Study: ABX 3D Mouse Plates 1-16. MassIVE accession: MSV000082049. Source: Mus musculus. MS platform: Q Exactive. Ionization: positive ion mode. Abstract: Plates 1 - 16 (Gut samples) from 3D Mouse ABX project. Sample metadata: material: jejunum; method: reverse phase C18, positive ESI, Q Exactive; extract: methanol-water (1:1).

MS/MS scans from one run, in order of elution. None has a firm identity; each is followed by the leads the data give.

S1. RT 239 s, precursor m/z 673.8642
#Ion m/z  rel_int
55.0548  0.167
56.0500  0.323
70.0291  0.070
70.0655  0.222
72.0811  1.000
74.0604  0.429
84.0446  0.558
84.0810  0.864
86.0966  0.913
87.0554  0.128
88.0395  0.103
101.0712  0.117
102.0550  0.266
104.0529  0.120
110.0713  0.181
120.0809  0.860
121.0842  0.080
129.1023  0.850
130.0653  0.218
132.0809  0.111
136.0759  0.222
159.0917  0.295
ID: Fragments with one fitting formula: 159.0917 C10H11N2+, 136.0759 C8H10NO+, 132.0809 C9H10N+, 130.0653 C9H8N+, 129.1023 C6H13N2O+, 120.0809 C8H10N+, 110.0713 C5H8N3+, 102.0550 C4H8NO2+, 101.0712 C4H9N2O+, 88.0395 C3H6NO2+, 87.0554 C3H7N2O+, 86.0966 C5H12N+, 84.0810 C5H10N+, 84.0446 C4H6NO+, 74.0604 C3H8NO+, 72.0811 C4H10N+, 70.0655 C4H8N+, 70.0291 C3H4NO+, 56.0500 C3H6N+, 55.0548 C4H7+. Commonly read as 159.0917 (tryptophan immonium), 136.0759 (tyrosine immonium), 130.0653 (indole methylene), though other structures fit. Formula: undetermined. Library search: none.

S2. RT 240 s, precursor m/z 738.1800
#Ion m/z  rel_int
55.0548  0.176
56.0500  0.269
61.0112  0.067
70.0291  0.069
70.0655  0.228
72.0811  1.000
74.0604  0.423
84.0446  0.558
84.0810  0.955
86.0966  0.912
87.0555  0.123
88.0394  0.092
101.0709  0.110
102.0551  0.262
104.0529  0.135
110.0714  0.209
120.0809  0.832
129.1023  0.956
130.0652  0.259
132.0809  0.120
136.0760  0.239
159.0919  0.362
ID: Fragments with one fitting formula: 159.0919 C10H11N2+, 136.0760 C8H10NO+, 132.0809 C9H10N+, 130.0652 C9H8N+, 129.1023 C6H13N2O+, 120.0809 C8H10N+, 110.0714 C5H8N3+, 102.0551 C4H8NO2+, 101.0709 C4H9N2O+, 88.0394 C3H6NO2+, 87.0555 C3H7N2O+, 86.0966 C5H12N+, 84.0810 C5H10N+, 84.0446 C4H6NO+, 74.0604 C3H8NO+, 72.0811 C4H10N+, 70.0655 C4H8N+, 70.0291 C3H4NO+, 56.0500 C3H6N+, 55.0548 C4H7+. Commonly read as 159.0919 (tryptophan immonium), 136.0760 (tyrosine immonium), 130.0652 (indole methylene), though other structures fit. Tentative formulas, best first: C22H36N5O23+ (97% of fragment height). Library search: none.

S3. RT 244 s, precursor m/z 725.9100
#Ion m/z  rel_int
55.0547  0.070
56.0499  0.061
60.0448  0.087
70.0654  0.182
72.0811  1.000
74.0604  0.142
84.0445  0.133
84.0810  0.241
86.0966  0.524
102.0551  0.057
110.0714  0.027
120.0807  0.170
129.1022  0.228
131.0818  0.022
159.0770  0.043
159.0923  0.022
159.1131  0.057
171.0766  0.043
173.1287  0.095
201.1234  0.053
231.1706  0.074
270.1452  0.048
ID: Fragments with one fitting formula: 173.1287 C8H17N2O2+, 159.1131 C7H15N2O2+, 129.1022 C6H13N2O+, 120.0807 C8H10N+, 102.0551 C4H8NO2+, 86.0966 C5H12N+, 84.0810 C5H10N+, 84.0445 C4H6NO+, 74.0604 C3H8NO+, 72.0811 C4H10N+, 70.0654 C4H8N+, 60.0448 C2H6NO+, 56.0499 C3H6N+, 55.0547 C4H7+. Commonly read as 120.0807 (phenylalanine immonium), 86.0966 (leucine or isoleucine immonium), 84.0810 (lysine or pipecolate immonium), though other structures fit. Formula: undetermined. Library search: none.
